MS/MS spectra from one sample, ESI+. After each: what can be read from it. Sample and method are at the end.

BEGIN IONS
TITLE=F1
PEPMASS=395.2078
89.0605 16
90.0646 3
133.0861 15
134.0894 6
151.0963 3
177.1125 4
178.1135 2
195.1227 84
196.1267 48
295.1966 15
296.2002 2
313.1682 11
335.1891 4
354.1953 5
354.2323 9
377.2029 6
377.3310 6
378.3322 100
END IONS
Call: By mass alone: 133.0861 C6H13O3+, 89.0605 C4H9O2+. Commonly read as 89.0605 (polyethylene glycol unit), though other structures fit. Observed at 134 s.

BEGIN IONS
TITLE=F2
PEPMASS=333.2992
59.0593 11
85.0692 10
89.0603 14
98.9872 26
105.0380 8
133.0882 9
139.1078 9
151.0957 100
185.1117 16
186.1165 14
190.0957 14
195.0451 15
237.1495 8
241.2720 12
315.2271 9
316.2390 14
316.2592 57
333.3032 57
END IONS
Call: By mass alone: 89.0603 C4H9O2+, 59.0593 C2H7N2+. Observed at 136 s.

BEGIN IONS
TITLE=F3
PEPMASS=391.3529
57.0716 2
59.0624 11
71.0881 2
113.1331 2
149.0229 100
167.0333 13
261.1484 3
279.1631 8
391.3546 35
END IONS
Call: Best ion formula, uncertain: C21H47N2O4+. Another ion of the same compound would help confirm this. Observed at 137 s.

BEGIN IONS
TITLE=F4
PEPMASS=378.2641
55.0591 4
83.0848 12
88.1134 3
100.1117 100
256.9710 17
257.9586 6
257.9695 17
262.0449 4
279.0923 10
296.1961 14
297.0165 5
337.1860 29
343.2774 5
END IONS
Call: By mass alone: 100.1117 C6H14N+, 83.0848 C6H11+. Tentative formulas, best first: C22H36NO4+, score 0.16. Observed at 141 s.

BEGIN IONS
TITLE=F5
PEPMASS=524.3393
86.0967 5 C5H12N+
104.1068 29 C5H14NO+
124.9991 8 C2H6O4P+
166.0623 4
184.0725 100 C5H15NO4P+
198.0883 3
258.1088 6 C8H21NO6P+
341.3056 12 C21H41O3+
447.2886 5 C23H44O6P+ (loss of C2H7NO2)
506.3626 83
522.7023 8
END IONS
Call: Ion C25H51NO8P+, likely [M+H]+ of C25H50NO8P; structure open. Observed at 141 s.

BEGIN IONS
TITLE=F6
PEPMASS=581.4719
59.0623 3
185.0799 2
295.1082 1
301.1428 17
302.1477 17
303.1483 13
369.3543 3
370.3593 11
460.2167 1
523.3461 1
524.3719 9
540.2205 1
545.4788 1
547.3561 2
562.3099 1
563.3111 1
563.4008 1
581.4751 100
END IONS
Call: Best ion formula, uncertain: C30H65N2O8+. Another ion of the same compound would help confirm this. Observed at 143 s.

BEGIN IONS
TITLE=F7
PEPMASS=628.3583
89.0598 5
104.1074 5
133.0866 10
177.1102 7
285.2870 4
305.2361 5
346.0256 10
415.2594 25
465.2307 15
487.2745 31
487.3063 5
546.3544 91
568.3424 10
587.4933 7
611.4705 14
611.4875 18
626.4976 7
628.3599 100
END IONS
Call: By mass alone: 133.0866 C6H13O3+, 104.1074 C5H14NO+, 89.0598 C4H9O2+. Observed at 148 s.

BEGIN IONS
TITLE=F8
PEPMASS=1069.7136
104.1088 1
487.2825 2
504.2995 21
546.3467 17
546.3732 1
1009.6386 9
1009.6887 4 C50H104N2NaO12P2+ (loss of C2H4O2)
1069.7106 100 C52H108N2NaO14P2+ (precursor)
END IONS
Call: A weak lead: LPC 18:0, C26H54NO7P, [2M+Na]+. Another ion of the same compound would help confirm this. Observed at 148 s.

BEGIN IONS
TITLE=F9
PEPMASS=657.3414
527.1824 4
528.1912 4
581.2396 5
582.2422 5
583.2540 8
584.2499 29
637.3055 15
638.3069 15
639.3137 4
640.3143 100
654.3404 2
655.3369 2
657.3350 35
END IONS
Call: Neutral losses: NH3 to 640.3143. Tentative formulas, best first: C35H49N2O10+, score 0.20. Observed at 155 s.

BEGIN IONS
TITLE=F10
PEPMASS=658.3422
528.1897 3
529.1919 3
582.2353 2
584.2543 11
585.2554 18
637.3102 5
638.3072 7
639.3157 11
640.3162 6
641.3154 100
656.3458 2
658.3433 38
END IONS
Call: Neutral losses: NH3 to 641.3154. Tentative formulas, best first: C27H52N3O15+, score 0.32. Observed at 157 s.

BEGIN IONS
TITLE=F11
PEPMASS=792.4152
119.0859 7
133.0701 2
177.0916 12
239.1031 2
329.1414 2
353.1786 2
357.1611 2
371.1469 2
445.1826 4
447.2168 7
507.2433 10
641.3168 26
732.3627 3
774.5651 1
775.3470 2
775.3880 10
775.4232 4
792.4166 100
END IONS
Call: Neutral losses: NH3 to 775.3880. By mass alone: 119.0859 C9H11+. Observed at 168 s.

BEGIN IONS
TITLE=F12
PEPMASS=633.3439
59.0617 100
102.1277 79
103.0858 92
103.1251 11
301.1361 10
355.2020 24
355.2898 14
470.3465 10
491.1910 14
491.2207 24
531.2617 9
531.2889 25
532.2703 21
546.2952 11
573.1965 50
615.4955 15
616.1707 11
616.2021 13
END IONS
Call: By mass alone: 103.0858 C4H11N2O+, 102.1277 C6H16N+. Observed at 173 s.

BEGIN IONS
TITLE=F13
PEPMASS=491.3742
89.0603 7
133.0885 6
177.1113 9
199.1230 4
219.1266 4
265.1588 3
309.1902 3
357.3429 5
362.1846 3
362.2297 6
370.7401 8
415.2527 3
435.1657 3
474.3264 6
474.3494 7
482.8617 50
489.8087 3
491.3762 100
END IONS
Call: By mass alone: 89.0603 C4H9O2+. Observed at 175 s.

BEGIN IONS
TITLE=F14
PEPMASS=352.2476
74.0969 100 C4H12N+
275.1141 4
279.0934 10
335.2960 3
END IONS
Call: Best ion formula, uncertain: C20H34NO4+. This scan alone may not settle the call. Observed at 179 s.

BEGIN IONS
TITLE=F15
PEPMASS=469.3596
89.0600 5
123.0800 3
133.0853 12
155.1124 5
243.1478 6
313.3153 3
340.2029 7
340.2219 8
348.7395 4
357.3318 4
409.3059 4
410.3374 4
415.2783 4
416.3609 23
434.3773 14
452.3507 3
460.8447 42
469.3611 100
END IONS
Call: By mass alone: 89.0600 C4H9O2+. Observed at 180 s.

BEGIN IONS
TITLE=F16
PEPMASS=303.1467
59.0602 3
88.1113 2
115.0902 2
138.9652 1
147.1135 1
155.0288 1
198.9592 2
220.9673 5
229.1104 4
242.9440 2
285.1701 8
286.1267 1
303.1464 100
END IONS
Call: By mass alone: 88.1113 C5H14N+, 59.0602 C2H7N2+. Observed at 184 s.

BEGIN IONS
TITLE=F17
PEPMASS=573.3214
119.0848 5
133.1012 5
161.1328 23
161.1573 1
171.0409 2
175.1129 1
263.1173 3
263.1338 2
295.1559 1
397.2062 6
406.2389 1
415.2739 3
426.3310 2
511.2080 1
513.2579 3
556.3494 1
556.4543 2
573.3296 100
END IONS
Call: By mass alone: 161.1328 C12H17+, 133.1012 C10H13+, 119.0848 C9H11+. Observed at 185 s.

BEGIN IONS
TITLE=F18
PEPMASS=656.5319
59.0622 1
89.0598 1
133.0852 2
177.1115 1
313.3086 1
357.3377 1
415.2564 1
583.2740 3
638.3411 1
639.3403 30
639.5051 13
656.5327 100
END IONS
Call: Best ion formula, uncertain: C34H74NO10+. Observed at 197 s.

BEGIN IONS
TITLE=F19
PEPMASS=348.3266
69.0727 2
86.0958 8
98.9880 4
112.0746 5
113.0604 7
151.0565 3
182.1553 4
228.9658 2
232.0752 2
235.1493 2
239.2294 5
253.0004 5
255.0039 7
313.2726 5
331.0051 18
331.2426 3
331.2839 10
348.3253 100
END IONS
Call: Best ion formula, uncertain: C23H42NO+. Observed at 205 s.

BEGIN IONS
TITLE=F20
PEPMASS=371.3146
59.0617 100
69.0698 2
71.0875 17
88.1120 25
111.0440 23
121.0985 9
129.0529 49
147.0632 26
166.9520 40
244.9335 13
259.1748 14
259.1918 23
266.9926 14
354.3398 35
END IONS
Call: Best ion formula, uncertain: C22H43O4+. This scan alone may not settle the call. Observed at 205 s.

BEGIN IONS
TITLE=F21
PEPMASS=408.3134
71.0870 3
113.1320 3
149.0231 100 C8H5O3+
167.0341 14 C8H7O4+
261.1481 3
279.1591 12 C16H23O4+
391.2858 72 C24H39O4+ (loss of NH3)
END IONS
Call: Ion C24H42NO4+, likely [M+NH4]+ of C24H38O4; structure open. Observed at 207 s.
Chance of each structure for C24H38O4 [M+NH4]+: 0.30 Bis(2-ethylhexyl) terephthalate, CCCCC(CC)COC(=O)c1ccc(C(=O)OCC(CC)CCCC)cc1; 0.09 bis(2-ethylhexyl) benzene-1,3-dicarboxylate, CCCCC(CC)COC(=O)c1cccc(C(=O)OCC(CC)CCCC)c1; 0.06 dioctyl benzene-1,4-dicarboxylate, CCCCCCCCOC(=O)c1ccc(C(=O)OCCCCCCCC)cc1; 0.04 bis(6-methylheptyl) benzene-1,3-dicarboxylate, CC(C)CCCCCOC(=O)c1cccc(C(=O)OCCCCCC(C)C)c1; 0.04 dioctyl benzene-1,3-dicarboxylate, CCCCCCCCOC(=O)c1cccc(C(=O)OCCCCCCCC)c1; 0.47 not listed

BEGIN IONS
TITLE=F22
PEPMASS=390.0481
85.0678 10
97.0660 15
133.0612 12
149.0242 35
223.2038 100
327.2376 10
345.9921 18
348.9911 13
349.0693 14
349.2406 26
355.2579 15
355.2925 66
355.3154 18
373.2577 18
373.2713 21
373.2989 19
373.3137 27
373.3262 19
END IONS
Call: No confident match or formula. Observed at 210 s.

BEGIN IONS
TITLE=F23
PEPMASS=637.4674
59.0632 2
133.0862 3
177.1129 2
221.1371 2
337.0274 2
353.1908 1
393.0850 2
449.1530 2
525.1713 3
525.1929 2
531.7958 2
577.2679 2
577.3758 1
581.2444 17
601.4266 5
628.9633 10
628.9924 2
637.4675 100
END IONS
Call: By mass alone: 133.0862 C6H13O3+. Commonly read as 133.0862 (polyethylene glycol unit), though other structures fit. Observed at 214 s.

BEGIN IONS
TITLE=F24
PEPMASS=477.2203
117.0099 6
147.0204 5 C5H8O3P+
165.0307 12 C5H10O4P+
183.0412 21
229.0029 49 C5H11O6P2+
361.0993 5
379.1084 14 C15H25O7P2+ (loss of C7H14)
417.1608 27 C19H31O6P2+ (loss of C3H8O)
435.1711 100 C19H33O7P2+ (loss of C3H6)
477.2192 75 C22H39O7P2+ (precursor)
END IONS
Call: Best ion formula, uncertain: C22H39O7P2+. Observed at 235 s.

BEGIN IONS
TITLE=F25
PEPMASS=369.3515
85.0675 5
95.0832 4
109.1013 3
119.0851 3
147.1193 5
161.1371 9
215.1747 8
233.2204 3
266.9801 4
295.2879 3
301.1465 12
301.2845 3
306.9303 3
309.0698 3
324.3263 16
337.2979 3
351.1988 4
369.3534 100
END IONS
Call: By mass alone: 119.0851 C9H11+, 109.1013 C8H13+. Observed at 249 s.

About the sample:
Species: Homo sapiens
Sample metadata: method: reversed-phase LC-MS QTOF positive mode; neuropathy: Neuropathy; material: plasma; clinical group: Pre-diabetic
Data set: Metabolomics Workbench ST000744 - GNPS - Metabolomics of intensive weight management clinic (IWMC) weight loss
